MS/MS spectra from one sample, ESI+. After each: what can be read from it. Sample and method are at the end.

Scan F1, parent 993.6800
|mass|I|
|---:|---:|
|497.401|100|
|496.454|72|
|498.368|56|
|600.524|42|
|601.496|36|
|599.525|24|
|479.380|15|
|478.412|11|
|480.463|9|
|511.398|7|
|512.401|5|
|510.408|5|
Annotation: Ion formula probably C48H101N2O14P2+. The selected precursor is its M+2 isotope peak. RT = 7.6 min

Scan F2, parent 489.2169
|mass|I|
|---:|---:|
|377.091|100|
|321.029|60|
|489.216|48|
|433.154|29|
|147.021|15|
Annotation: Mass differences fit C4H8 to 433.154. Candidate ion formulas, none certain: C23H39O7P2+ (100% of fragment height). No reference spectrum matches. RT = 7.5 min

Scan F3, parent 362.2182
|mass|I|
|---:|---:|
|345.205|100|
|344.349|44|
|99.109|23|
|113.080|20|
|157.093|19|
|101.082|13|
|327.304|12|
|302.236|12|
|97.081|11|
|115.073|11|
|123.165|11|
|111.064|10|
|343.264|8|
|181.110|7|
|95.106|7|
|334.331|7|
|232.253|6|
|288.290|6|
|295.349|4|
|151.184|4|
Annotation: Composition C17H32NO7+; not identified further. A better scan would help confirm this. RT = 7.0 min

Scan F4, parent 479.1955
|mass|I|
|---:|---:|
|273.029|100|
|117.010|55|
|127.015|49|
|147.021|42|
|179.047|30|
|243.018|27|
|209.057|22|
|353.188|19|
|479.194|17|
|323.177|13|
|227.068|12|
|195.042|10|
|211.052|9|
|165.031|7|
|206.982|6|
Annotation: Ion C21H37O8P2+, likely [M+H]+ of C21H36O8P2; structure open. RT = 6.7 min.
Peak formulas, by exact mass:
- 127.015 = C2H8O4P+
- 147.021 = C5H8O3P+
- 165.031 = C5H10O4P+
- 179.047 = C6H12O4P+
- 195.042 = C6H12O5P+
- 206.982 = C2H9O7P2+
- 209.057 = C7H14O5P+
- 211.052 = C10H12O3P+
- 243.018 = C6H13O6P2+
- 273.029 = C7H15O7P2+
- 323.177 = C18H28O3P+
- 353.188 = C19H30O4P+
- 479.194 = C21H37O8P2+ (precursor)
Candidates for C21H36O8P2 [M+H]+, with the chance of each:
- COP(=O)(OC)OCC1(CO)COP(Oc2ccc(C(C)(C)C)cc2C(C)(C)C)OC1 (in silico): 0.13
- none of these: 0.87

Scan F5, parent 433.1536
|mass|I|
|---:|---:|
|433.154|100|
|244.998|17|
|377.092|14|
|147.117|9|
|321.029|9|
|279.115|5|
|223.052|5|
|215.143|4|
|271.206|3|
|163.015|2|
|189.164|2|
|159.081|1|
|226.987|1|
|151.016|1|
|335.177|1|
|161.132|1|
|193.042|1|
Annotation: Mass differences fit C4H8 to 377.092. By mass alone: 147.117 C11H15+. Candidate ion formulas, none certain: C24H27NaO4P+ (100% of fragment height). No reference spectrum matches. RT = 7.7 min

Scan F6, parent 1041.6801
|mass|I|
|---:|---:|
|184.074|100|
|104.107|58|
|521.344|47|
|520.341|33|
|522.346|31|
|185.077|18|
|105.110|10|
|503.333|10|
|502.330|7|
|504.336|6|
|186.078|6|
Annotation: Ion formula probably C52H101N2O14P2+. The selected precursor is its M+2 isotope peak. RT = 6.9 min

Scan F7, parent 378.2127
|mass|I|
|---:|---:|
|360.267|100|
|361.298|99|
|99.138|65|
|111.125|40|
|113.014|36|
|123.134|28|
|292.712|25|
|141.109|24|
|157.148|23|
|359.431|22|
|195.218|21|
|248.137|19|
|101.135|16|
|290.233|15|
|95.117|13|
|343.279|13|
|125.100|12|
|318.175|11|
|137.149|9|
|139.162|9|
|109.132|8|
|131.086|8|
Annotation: By mass alone: 131.086 C10H11+. Formula: undetermined. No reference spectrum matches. RT = 7.3 min

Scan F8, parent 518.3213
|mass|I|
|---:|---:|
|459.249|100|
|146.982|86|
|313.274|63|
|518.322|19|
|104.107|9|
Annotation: Tentatively the lipid LPC 16:0 (C24H50NO7P, [M+Na]+). RT = 7.4 min.
Peak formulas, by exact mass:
- 104.107 = C5H14NO+
- 146.982 = C2H5NaO4P+
- 313.274 = C19H37O3+
- 459.249 = C21H41NaO7P+ (loss of C3H9N)
- 518.322 = C24H50NNaO7P+ (precursor)

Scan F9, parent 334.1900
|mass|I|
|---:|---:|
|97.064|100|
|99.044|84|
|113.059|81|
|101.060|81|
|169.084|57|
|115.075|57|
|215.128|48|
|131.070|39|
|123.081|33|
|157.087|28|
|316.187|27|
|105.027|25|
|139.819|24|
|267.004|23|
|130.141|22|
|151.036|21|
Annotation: By mass alone: 131.070 C6H11O3+, 123.081 C8H11O+, 115.075 C6H11O2+, 101.060 C5H9O2+, 99.044 C5H7O2+. Formula: undetermined. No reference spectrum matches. RT = 7.1 min

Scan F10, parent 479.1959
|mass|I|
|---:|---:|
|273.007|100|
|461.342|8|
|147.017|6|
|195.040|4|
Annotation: Ion formula probably C21H37O8P2+. A better scan would help confirm this. Some main peaks are unassigned, so the spectrum may be mixed. RT = 6.6 min

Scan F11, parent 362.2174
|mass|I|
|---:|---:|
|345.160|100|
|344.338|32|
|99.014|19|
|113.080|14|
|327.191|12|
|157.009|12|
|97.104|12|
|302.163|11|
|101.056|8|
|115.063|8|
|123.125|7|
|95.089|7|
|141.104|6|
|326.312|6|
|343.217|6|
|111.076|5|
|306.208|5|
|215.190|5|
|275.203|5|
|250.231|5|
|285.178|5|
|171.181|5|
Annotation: Composition C17H32NO7+; not identified further. A better scan would help confirm this. RT = 7.4 min

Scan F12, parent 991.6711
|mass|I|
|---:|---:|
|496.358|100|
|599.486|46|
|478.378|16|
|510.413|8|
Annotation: Composition C48H101N2O14P2+; not identified further. A better scan would help confirm this. RT = 7.6 min.
Peak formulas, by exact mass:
- 496.358 = C35H46NO+
- 599.486 = C35H67O7+

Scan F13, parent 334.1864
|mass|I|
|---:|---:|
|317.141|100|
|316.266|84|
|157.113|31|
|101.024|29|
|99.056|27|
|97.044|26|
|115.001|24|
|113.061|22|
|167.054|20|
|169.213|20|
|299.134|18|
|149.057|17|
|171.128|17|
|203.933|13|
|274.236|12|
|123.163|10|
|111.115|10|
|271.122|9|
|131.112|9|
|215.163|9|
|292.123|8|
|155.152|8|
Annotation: Composition C15H28NO7+; not identified further. A better scan would help confirm this. RT = 6.5 min

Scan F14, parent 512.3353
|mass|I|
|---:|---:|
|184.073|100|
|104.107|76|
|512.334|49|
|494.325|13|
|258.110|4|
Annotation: Tentatively the lipid LPC 16:0;O (C24H50NO8P, [M+H]+). RT = 6.7 min.
Peak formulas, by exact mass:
- 104.107 = C5H14NO+
- 184.073 = C5H15NO4P+
- 258.110 = C8H21NO6P+
- 494.325 = C24H49NO7P+ (loss of H2O)
- 512.334 = C24H51NO8P+ (precursor)

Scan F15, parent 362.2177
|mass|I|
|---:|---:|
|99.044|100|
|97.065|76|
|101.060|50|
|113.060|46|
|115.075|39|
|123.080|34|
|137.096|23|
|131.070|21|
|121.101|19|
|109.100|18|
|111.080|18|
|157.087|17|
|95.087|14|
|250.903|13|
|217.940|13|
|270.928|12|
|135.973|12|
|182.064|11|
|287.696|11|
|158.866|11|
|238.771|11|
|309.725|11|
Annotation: Ion C17H32NO7+, likely [M+NH4]+ of C17H28O7; structure open. RT = 6.8 min.
Peak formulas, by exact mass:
- 97.065 = C6H9O+
- 99.044 = C5H7O2+
- 101.060 = C5H9O2+
- 109.100 = C8H13+
- 111.080 = C7H11O+
- 113.060 = C6H9O2+
- 115.075 = C6H11O2+
- 121.101 = C9H13+
- 123.080 = C8H11O+
- 131.070 = C6H11O3+
- 137.096 = C9H13O+

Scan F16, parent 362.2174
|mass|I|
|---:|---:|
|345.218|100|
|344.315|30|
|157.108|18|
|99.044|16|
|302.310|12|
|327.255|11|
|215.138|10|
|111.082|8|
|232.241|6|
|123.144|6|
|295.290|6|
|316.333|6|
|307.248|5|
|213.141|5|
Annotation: Composition C17H32NO7+; not identified further. A better scan would help confirm this. RT = 7.2 min

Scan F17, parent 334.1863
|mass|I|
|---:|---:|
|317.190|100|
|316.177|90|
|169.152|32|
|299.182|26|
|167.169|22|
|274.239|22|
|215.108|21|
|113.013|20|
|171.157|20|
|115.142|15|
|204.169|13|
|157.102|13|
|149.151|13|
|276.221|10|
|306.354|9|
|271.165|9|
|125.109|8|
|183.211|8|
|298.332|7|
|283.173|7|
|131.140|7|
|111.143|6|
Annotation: Ion formula probably C15H28NO7+. A better scan would help confirm this. RT = 7.5 min

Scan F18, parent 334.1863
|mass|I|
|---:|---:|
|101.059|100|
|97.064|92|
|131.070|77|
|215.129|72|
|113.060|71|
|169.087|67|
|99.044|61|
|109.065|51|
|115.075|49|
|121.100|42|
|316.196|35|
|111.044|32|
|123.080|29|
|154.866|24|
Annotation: Ion C15H28NO7+, likely [M+NH4]+ of C15H24O7; structure open. A better scan would help confirm this. RT = 7.5 min.
Peak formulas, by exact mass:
- 97.064 = C6H9O+
- 99.044 = C5H7O2+
- 101.059 = C5H9O2+
- 109.065 = C7H9O+
- 111.044 = C6H7O2+
- 113.060 = C6H9O2+
- 115.075 = C6H11O2+
- 121.100 = C9H13+
- 123.080 = C8H11O+
- 131.070 = C6H11O3+
- 169.087 = C9H13O3+
- 215.129 = C11H19O4+

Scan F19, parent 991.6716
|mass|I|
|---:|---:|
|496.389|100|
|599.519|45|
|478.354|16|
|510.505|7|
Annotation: Composition C48H101N2O14P2+; not identified further. A better scan would help confirm this. RT = 7.7 min.
Peak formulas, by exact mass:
- 478.354 = C28H48NO5+
- 510.505 = C36H64N+

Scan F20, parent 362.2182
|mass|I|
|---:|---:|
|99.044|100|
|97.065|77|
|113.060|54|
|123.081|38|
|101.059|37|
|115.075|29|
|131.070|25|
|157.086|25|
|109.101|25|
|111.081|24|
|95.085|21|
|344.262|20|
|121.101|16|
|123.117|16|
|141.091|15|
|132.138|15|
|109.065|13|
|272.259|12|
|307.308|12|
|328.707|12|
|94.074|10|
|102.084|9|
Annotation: Ion C17H32NO7+, likely [M+NH4]+ of C17H28O7; structure open. RT = 7.0 min.
Peak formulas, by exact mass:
- 95.085 = C7H11+
- 97.065 = C6H9O+
- 99.044 = C5H7O2+
- 101.059 = C5H9O2+
- 109.065 = C7H9O+
- 109.101 = C8H13+
- 111.081 = C7H11O+
- 113.060 = C6H9O2+
- 115.075 = C6H11O2+
- 121.101 = C9H13+
- 123.081 = C8H11O+
- 123.117 = C9H15+
- 131.070 = C6H11O3+
- 141.091 = C8H13O2+
- 157.086 = C8H13O3+

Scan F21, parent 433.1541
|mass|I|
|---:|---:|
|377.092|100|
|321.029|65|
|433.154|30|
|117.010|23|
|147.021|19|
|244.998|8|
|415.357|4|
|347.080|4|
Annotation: Ion formula probably C19H31O7P2+. RT = 7.5 min.
Peak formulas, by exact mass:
- 147.021 = C5H8O3P+
- 244.998 = C5H11O7P2+
- 321.029 = C11H15O7P2+
- 347.080 = C14H21O6P2+ (loss of C5H10O)
- 377.092 = C15H23O7P2+ (loss of C4H8)
- 433.154 = C19H31O7P2+ (precursor)
Candidates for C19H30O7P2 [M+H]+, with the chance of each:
- CC(C)(C)c1ccc(OP2(=O)OCC3(COP(=O)(O)C3)CO2)c(C(C)(C)C)c1 (in silico): 0.16
- none of these: 0.84

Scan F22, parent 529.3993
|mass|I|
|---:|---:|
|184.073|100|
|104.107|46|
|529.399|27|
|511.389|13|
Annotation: Mass differences fit H2O to 511.389. Candidate ion formulas, none certain: C32H53N2O4+ (89% of fragment height); C25H58N2O7P+ (100% of fragment height). The first would be C32H52N2O4 as [M+H]+. Assuming C32H53N2O4+: assigned ions: 511.389 C32H51N2O3+, 104.107 C5H14NO+. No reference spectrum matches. RT = 7.7 min

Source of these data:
Mass spectrometer: LTQ Velos ETD
Run type: pooled QC
Method: LC-MS/MS lipidomics, positive mode
Title: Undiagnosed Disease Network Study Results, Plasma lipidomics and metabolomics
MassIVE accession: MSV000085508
